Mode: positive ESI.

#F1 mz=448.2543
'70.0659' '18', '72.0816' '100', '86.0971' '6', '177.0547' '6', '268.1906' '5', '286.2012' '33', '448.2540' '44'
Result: Precursor loses C6H10O5 to 286.2012. Small ions: 86.0971 C5H12N+. No confident formula. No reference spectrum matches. CE 27.5.

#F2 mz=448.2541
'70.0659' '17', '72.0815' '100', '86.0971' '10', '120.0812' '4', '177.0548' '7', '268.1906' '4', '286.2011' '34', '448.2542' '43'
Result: Precursor loses C6H10O5 to 286.2011. Small ions: 86.0971 C5H12N+. No confident formula. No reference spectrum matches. CE 27.5.

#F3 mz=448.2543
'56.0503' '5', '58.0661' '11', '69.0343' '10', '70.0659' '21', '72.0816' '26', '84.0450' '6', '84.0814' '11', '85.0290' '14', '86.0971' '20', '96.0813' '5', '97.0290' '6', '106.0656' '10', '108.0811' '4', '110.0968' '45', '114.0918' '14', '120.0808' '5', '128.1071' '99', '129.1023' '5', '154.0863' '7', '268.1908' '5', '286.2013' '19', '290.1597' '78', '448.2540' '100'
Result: Precursor loses C6H10O5 to 286.2013. Candidate ion formulas, none certain: C21H38NO9+, score 0.67. Assuming C21H38NO9+: peaks explained: 290.1597 C13H24NO6+, 286.2013 C15H28NO4+, 268.1908 C15H26NO3+, 154.0863 C8H12NO2+, 97.0290 C5H5O2+, 85.0290 C4H5O2+, 69.0343 C4H5O+. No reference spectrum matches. CE 27.5.

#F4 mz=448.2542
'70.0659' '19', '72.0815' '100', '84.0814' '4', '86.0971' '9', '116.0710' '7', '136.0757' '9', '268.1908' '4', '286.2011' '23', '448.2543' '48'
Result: Precursor loses C6H10O5 to 286.2011. Small ions: 136.0757 C8H10NO+, 116.0710 C5H10NO2+, 86.0971 C5H12N+. No confident formula. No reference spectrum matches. CE 27.5.

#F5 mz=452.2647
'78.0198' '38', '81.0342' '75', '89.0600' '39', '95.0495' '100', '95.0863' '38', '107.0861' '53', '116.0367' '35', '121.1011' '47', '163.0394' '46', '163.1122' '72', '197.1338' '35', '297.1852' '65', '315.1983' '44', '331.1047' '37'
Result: Best ion formula, uncertain: C24H38NO7+. Confidence 0.75. CE 27.5.
Peak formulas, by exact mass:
- 315.1983: C23H25N+•
- 197.1338: C15H17+
- 163.1122: C11H15O+
- 163.0394: C9H7O3+
- 121.1011: C9H13+
- 107.0861: C8H11+
- 95.0863: C7H11+
- 95.0495: C6H7O+
- 81.0342: C5H5O+

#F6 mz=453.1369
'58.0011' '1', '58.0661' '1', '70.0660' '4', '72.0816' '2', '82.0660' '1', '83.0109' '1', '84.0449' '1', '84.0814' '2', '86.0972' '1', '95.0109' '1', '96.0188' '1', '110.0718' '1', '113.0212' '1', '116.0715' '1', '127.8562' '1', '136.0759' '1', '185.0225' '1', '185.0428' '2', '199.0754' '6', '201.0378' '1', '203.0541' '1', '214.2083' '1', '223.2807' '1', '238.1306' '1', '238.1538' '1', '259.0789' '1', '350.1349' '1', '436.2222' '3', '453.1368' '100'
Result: Small ions: 136.0759 C8H10NO+, 110.0718 C5H8N3+, 84.0814 C5H10N+, 84.0449 C4H6NO+. Commonly read as 110.0718 (histidine immonium), 84.0814 (lysine or pipecolate immonium), though other structures fit. No confident formula. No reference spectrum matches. CE 27.5.

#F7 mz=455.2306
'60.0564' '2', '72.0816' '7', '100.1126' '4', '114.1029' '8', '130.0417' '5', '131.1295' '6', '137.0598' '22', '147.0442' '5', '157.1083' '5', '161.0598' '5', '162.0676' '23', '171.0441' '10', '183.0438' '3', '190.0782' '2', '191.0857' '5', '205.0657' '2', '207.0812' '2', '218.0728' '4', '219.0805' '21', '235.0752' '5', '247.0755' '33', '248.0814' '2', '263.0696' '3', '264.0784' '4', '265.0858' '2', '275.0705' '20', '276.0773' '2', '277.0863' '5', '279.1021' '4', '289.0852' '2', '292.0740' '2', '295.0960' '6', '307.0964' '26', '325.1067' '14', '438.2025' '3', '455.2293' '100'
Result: Small ions: 157.1083 C6H13N4O+, 131.1295 C5H15N4+, 114.1029 C5H12N3+, 100.1126 C6H14N+. No confident formula. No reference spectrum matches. CE 27.5.

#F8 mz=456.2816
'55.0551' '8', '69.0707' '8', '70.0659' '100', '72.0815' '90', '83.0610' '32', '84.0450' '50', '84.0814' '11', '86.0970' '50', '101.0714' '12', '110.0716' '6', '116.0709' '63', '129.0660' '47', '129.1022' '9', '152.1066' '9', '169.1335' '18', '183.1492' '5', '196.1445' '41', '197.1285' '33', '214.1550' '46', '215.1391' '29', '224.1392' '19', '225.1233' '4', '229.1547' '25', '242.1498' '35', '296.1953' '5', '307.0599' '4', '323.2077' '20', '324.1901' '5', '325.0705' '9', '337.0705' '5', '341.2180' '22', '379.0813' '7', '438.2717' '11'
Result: [M+H]+ of C21H37N5O6; a weak lead is Gln-Leu-Val-Pro, CC(C)CC(NC(=O)C(N)CCC(N)=O)C(=O)NC(C(=O)N1CCCC1C(=O)O)C(C)C or something close to it. Confidence 0.51. CE 27.5.
Possible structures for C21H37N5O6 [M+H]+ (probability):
- Gln-Leu-Val-Pro, CC(C)CC(NC(=O)C(N)CCC(N)=O)C(=O)NC(C(=O)N1CCCC1C(=O)O)C(C)C (40%)
- CCC(C)C(NC(=O)C(N)CCC(N)=O)C(=O)NC(C(=O)N1CCCC1C(=O)O)C(C)C (in silico) (4%)
- not listed (56%)
Peak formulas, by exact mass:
- 438.2717: C21H36N5O5+ (H2O lost)
- 341.2180: C16H29N4O4+ (C5H9NO2 lost)
- 323.2077: C16H27N4O3+ (C5H11NO3 lost)
- 242.1498: C11H20N3O3+
- 229.1547: C11H21N2O3+
- 225.1233: C11H17N2O3+
- 224.1392: C11H18N3O2+
- 215.1391: C10H19N2O3+
- 214.1550: C10H20N3O2+
- 197.1285: C10H17N2O2+
- 196.1445: C10H18N3O+
- 183.1492: C10H19N2O+
- 169.1335: C9H17N2O+
- 152.1066: C9H14NO+
- 129.1022: C6H13N2O+
- 129.0660: C5H9N2O2+
- 116.0709: C5H10NO2+
- 110.0716: C5H8N3+
- 101.0714: C4H9N2O+
- 86.0970: C5H12N+
- 84.0814: C5H10N+
- 84.0450: C4H6NO+
- 83.0610: C4H7N2+
- 72.0815: C4H10N+
- 70.0659: C4H8N+
- 69.0707: C5H9+
- 55.0551: C4H7+

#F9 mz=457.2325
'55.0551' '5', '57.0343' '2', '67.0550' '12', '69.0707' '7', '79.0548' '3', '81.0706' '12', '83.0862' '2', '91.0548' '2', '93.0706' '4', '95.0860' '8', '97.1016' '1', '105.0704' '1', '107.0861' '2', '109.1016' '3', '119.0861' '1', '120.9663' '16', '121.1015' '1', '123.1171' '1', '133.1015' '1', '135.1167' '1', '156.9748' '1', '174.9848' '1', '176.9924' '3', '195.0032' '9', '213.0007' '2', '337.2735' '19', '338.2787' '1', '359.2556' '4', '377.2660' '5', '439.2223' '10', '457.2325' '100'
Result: The ion is C21H39NaO7P+. Likely class: Glycerophospholipids. Confidence 0.97. CE 27.5.
Peak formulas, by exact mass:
- 457.2325: precursor
- 439.2223: C21H37NaO6P+ (H2O lost)
- 377.2660: C21H38NaO4+ (HPO3 lost)
- 359.2556: C21H36NaO3+ (H3PO4 lost)
- 195.0032: C3H9NaO6P+
- 176.9924: C3H7NaO5P+
- 135.1167: C10H15+
- 133.1015: C10H13+
- 123.1171: C9H15+
- 121.1015: C9H13+
- 119.0861: C9H11+
- 109.1016: C8H13+
- 107.0861: C8H11+
- 105.0704: C8H9+
- 97.1016: C7H13+
- 95.0860: C7H11+
- 93.0706: C7H9+
- 91.0548: C7H7+
- 83.0862: C6H11+
- 81.0706: C6H9+
- 79.0548: C6H7+
- 69.0707: C5H9+
- 67.0550: C5H7+
- 57.0343: C3H5O+
- 55.0551: C4H7+

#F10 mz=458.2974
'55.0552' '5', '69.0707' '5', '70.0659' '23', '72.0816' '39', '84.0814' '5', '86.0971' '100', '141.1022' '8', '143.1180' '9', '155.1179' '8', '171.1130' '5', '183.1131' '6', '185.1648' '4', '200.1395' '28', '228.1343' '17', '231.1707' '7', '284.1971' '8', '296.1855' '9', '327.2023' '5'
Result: Ion C21H40N5O6+, likely [M+H]+ of C21H39N5O6; structure open. Confidence 0.84. CE 27.5.
Peak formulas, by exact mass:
- 296.1855: C16H26NO4+ (C5H14N4O2 lost)
- 284.1971: C14H26N3O3+ (C7H14N2O3 lost)
- 231.1707: C11H23N2O3+
- 228.1343: C10H18N3O3+
- 200.1395: C9H18N3O2+
- 185.1648: C10H21N2O+
- 183.1131: C9H15N2O2+
- 171.1130: C8H15N2O2+
- 155.1179: C8H15N2O+
- 143.1180: C7H15N2O+
- 141.1022: C7H13N2O+
- 86.0971: C5H12N+
- 84.0814: C5H10N+
- 72.0816: C4H10N+
- 70.0659: C4H8N+
- 69.0707: C5H9+
- 55.0552: C4H7+

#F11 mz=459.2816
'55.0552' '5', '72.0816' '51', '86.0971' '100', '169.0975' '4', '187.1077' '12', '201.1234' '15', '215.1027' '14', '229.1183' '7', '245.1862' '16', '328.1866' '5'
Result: [M+H]+ of C21H38N4O7; a weak lead is CCC(C)C(N)C(=O)NC(CC(C)C)C(=O)NC(CC(=O)O)C(=O)NC(C(=O)O)C(C)C or something close to it. Confidence 0.52. CE 27.5.
Peak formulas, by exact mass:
- 328.1866: C15H26N3O5+ (C6H13NO2 lost)
- 245.1862: C12H25N2O3+
- 229.1183: C10H17N2O4+
- 215.1027: C9H15N2O4+
- 201.1234: C9H17N2O3+
- 187.1077: C8H15N2O3+
- 169.0975: C8H13N2O2+
- 86.0971: C5H12N+
- 72.0816: C4H10N+
- 55.0552: C4H7+

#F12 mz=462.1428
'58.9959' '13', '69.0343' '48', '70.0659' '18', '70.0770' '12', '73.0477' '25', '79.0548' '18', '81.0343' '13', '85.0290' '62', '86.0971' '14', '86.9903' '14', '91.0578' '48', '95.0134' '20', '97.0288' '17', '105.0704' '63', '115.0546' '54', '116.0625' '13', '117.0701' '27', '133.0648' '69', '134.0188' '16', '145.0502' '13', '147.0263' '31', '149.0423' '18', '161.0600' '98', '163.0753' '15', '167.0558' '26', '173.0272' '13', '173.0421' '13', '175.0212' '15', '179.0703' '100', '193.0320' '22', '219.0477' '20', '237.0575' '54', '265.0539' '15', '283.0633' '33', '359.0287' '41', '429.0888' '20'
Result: Small ions: 145.0502 C6H9O4+, 117.0701 C9H9+, 115.0546 C9H7+, 105.0704 C8H9+, 97.0288 C5H5O2+, 95.0134 C5H3O2+, 86.0971 C5H12N+, 85.0290 C4H5O2+, 79.0548 C6H7+. Candidate ion formulas, none certain: C19H28NO10S+, score 0.24. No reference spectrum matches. CE 27.5.

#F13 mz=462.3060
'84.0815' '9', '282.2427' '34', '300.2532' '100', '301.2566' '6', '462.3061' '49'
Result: Best ion formula, uncertain: C23H44NO8+. Confidence 0.81. CE 27.5.
Peak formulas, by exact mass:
- 462.3061: precursor
- 300.2532: C17H34NO3+ (C6H10O5 lost)
- 282.2427: C17H32NO2+ (C6H12O6 lost)
- 84.0815: C5H10N+

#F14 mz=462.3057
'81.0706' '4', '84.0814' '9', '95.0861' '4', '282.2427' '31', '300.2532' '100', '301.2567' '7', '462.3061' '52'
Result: Best ion formula, uncertain: C23H44NO8+. Confidence 0.81. CE 27.5.
Peak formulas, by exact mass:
- 462.3061: precursor
- 300.2532: C17H34NO3+ (C6H10O5 lost)
- 282.2427: C17H32NO2+ (C6H12O6 lost)
- 95.0861: C7H11+
- 84.0814: C5H10N+
- 81.0706: C6H9+

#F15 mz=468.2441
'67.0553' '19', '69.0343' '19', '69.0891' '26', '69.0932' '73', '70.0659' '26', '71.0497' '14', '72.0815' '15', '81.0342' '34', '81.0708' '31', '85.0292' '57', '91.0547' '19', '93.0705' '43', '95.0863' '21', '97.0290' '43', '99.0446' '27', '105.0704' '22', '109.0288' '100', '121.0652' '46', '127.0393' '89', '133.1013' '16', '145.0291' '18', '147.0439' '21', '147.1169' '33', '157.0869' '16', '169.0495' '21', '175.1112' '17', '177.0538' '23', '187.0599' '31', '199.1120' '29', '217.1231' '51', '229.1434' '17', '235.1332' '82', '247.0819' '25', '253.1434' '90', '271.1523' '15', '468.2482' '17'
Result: Best ion formula, uncertain: C20H38NO11+. Confidence 0.83. CE 27.5.
Peak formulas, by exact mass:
- 468.2482: precursor
- 253.1434: C14H21O4+
- 247.0819: C10H15O7+
- 235.1332: C14H19O3+
- 229.1434: C12H21O4+
- 217.1231: C14H17O2+
- 199.1120: C14H15O+
- 187.0599: C8H11O5+
- 175.1112: C12H15O+
- 169.0495: C8H9O4+
- 157.0869: C8H13O3+
- 147.1169: C11H15+
- 147.0439: C9H7O2+
- 145.0291: C9H5O2+
- 133.1013: C10H13+
- 127.0393: C6H7O3+
- 121.0652: C8H9O+
- 109.0288: C6H5O2+
- 105.0704: C8H9+
- 99.0446: C5H7O2+
- 97.0290: C5H5O2+
- 95.0863: C7H11+
- 93.0705: C7H9+
- 91.0547: C7H7+
- 85.0292: C4H5O2+
- 81.0708: C6H9+
- 81.0342: C5H5O+
- 71.0497: C4H7O+
- 69.0343: C4H5O+
- 67.0553: C5H7+
